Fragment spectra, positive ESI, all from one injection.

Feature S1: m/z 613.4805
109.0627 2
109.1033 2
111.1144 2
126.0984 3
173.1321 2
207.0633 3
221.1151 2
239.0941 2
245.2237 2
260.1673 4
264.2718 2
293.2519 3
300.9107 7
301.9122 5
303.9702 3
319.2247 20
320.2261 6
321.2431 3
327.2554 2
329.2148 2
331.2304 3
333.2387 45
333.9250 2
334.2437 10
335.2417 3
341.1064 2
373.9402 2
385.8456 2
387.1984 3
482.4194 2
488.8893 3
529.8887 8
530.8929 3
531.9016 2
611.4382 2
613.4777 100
Tentative composition C39H65O5+. This scan alone may not settle the call. Eluted at 682 s.

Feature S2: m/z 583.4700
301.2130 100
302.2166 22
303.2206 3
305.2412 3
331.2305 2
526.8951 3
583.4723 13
Tentative composition C36H64NaO4+. This scan alone may not settle the call. Eluted at 710 s.
Assigned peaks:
- m/z 583.4723 C36H64NaO4+ precursor
- m/z 301.2130 C18H30NaO2+

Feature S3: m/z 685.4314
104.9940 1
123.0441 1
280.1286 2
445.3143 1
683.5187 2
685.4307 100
Composition C42H63NaO4P+; not identified further. Another ion of the same compound would help confirm this. Eluted at 722 s.

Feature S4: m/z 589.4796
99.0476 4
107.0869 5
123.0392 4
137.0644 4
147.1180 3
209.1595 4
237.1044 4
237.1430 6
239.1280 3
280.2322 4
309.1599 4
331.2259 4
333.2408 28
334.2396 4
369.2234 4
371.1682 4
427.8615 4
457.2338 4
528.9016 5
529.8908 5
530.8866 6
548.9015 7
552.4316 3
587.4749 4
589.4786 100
Tentative composition C37H65O5+. Eluted at 730 s.

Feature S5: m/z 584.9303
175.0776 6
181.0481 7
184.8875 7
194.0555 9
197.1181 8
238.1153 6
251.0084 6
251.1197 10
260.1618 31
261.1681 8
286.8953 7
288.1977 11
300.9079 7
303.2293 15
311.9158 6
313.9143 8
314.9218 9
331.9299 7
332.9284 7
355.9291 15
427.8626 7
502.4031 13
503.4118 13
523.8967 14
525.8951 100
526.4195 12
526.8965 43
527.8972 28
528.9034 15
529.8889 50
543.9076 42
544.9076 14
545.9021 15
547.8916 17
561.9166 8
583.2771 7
Likely inorganic or metal-containing ion. Eluted at 755 s.

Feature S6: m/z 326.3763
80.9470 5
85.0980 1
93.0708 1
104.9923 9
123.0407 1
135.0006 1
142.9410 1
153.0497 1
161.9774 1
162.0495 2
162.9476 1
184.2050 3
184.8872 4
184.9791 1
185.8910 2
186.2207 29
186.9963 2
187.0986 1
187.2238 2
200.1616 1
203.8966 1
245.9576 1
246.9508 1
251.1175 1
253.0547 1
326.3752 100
[M]+ of C22H48N; probably Didecyl-dimethylammonium, CCCCCCCCCC[N+](C)(C)CCCCCCCCCC or a near isomer. Class: Organonitrogen compounds. This scan alone may not settle the call. Eluted at 757 s.
Possible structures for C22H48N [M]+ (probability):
- Didecyl-dimethylammonium, CCCCCCCCCC[N+](C)(C)CCCCCCCCCC 27%
- other 73%
Assigned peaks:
- m/z 326.3752 C22H48N+ precursor
- m/z 186.2207 C12H28N+ (C10H20 lost)
- m/z 184.2050 C12H26N+ (C10H22 lost)

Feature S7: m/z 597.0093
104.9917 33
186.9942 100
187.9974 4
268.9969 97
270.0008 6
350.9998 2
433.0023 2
Reads as salt cluster ion (C14H21O14Na8+). Eluted at 762 s.

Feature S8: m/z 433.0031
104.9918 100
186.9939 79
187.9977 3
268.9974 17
Reads as salt cluster ion (C10H15O10Na6+). Eluted at 763 s.

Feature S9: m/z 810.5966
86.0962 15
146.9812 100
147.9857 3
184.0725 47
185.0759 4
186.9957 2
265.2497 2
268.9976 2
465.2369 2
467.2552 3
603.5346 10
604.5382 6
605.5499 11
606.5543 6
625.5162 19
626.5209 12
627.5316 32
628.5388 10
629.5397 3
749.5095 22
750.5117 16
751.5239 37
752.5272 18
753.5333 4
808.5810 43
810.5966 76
Composition C46H85NO8P+; not identified further. This scan alone may not settle the call. Eluted at 767 s.

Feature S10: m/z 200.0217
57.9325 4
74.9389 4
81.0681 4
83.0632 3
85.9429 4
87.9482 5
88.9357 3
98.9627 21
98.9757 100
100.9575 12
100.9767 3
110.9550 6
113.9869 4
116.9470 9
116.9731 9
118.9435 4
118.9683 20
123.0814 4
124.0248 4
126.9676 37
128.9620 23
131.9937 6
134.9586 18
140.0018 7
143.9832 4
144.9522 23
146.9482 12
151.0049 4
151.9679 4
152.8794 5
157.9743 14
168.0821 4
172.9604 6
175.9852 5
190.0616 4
Likely inorganic or metal-containing ion. Eluted at 799 s.

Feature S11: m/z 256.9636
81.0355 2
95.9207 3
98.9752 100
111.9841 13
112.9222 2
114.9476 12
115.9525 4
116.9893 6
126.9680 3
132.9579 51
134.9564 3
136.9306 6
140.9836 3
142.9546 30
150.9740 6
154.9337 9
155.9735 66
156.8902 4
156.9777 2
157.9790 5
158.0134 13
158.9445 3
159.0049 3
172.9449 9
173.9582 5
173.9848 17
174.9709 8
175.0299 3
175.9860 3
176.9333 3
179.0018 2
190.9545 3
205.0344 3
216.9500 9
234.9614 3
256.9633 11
Likely inorganic or metal-containing ion. Eluted at 821 s.

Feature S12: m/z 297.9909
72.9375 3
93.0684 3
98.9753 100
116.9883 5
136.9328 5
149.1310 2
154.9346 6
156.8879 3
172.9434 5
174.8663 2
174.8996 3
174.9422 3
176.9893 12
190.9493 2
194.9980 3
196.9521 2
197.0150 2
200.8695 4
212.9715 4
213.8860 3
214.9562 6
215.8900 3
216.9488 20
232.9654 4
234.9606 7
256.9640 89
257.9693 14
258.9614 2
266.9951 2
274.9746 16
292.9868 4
Likely inorganic or metal-containing ion. Eluted at 824 s.

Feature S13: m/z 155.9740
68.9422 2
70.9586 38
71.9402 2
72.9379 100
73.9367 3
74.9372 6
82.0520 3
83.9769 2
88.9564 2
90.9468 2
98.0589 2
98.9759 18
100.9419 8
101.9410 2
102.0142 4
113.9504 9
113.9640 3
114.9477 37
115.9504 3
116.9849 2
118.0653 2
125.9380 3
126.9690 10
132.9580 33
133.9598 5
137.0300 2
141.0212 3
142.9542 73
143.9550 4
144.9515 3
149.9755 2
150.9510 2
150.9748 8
Likely inorganic or metal-containing ion. Eluted at 825 s.

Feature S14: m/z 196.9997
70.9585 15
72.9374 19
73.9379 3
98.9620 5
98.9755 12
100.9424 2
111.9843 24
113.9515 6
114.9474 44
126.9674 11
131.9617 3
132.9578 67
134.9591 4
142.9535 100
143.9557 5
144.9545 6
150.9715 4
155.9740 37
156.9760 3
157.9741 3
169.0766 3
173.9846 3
Likely inorganic or metal-containing ion. Eluted at 827 s.

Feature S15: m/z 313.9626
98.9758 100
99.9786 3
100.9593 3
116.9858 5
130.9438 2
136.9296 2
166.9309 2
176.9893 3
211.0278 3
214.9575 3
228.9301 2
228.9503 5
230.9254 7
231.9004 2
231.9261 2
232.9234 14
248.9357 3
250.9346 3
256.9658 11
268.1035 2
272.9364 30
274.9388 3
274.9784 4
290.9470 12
Likely inorganic or metal-containing ion. Eluted at 829 s.

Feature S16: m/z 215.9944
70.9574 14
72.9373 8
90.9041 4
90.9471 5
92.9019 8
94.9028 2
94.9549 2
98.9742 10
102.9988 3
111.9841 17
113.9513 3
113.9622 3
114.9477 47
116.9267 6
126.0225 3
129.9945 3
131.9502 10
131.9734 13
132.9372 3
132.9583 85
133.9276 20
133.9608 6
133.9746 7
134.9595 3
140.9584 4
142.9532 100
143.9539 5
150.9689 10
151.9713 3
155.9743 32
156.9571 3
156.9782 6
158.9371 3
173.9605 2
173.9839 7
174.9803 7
Likely inorganic or metal-containing ion. Eluted at 835 s.

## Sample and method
Sample origin: Pseudomonas aeruginosa
Instrument: impact
Medium: Soothill artificial sputum medium
Porcine gastric mucin % w/v: 0.5
Time: 72 h
Setting: static 24-well plate, 37 C
Strain: PAO1
Project: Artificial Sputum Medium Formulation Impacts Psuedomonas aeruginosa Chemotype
